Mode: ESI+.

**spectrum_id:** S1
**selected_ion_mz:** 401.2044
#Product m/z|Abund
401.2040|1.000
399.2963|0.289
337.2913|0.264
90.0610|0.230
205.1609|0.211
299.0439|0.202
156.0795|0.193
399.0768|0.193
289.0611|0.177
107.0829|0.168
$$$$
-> Unknown. Retention 5.8 min.

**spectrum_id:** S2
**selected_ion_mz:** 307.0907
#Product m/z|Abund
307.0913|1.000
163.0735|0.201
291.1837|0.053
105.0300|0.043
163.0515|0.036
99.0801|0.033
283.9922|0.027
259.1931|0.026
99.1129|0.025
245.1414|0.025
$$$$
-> Tentative composition C17H16NaO4+. A better scan would help confirm this. Retention 5.8 min.

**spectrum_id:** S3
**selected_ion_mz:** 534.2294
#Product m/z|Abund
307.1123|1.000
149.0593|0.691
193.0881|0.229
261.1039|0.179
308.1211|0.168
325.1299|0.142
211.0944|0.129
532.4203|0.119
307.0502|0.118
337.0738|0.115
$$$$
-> The ion is C27H36NO10+. A better scan would help confirm this. Some main peaks are unassigned, so the spectrum may be mixed. Retention 5.9 min.

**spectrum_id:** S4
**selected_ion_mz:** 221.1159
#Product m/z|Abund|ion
163.0738|1.000|C10H11O2+ (C3H6O lost)
105.0285|0.223|
164.0817|0.134|
203.0865|0.070|
105.0009|0.066|
165.0942|0.062|
133.0869|0.061|
108.9718|0.054|
215.0059|0.047|
216.0246|0.044|
$$$$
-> The ion is C13H17O3+. A better scan would help confirm this. Confidence 0.97. Retention 6.2 min.

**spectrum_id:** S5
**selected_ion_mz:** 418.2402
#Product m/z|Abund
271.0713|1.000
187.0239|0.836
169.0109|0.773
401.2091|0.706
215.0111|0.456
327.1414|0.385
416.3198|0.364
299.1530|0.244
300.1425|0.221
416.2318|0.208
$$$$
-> The ion is C20H36NO8+. A better scan would help confirm this. Retention 6.3 min.

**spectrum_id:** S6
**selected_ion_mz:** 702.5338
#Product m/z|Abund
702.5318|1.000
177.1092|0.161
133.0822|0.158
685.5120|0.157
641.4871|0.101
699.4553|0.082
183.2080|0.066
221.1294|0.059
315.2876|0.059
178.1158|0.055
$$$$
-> Tentative composition C35H76NO12+. A better scan would help confirm this. Retention 6.7 min.

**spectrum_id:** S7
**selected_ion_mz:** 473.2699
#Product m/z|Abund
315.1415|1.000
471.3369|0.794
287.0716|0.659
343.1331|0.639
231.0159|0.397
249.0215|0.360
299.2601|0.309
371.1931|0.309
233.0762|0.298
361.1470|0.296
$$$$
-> Unknown. Retention 7.3 min.

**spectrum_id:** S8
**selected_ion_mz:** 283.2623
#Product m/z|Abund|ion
243.2294|1.000|C15H31O2+ (C3H4 lost)
225.2190|0.468|C15H29O+ (C3H6O lost)
265.2414|0.229|
243.1284|0.222|
137.1410|0.129|
261.2469|0.120|
123.1031|0.112|
157.1097|0.112|
244.2326|0.105|
111.0839|0.102|
$$$$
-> Tentative composition C18H35O2+. Confidence 0.54. Retention 7.3 min.

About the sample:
Species: Homo sapiens
Acquired on: maXis
Clinical group: deceased
Method: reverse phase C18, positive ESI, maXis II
Treatment: decomposition of donor body outdoors
Material: skin swab
Extract: 80% methanol
Dataset: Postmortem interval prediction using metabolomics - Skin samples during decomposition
